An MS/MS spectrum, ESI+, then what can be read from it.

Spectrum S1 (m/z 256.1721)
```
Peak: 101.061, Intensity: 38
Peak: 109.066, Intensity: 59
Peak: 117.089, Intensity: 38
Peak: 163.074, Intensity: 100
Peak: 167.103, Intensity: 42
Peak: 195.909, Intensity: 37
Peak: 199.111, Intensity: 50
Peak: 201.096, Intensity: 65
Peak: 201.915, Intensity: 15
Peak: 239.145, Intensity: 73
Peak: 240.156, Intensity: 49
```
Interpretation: Mass differences fit NH3 to 239.145. Fragments with one fitting formula: 109.066 C7H9O+. No formula scored well. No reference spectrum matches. It comes off at 2.3 min.

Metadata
Organism listed for the study: Homo sapiens
Mass spectrometer: maXis
Preparation in this study: Skin swabs extracted and analysed by untargeted LC-MS/MS on a maXis QTOF instrument.
Title: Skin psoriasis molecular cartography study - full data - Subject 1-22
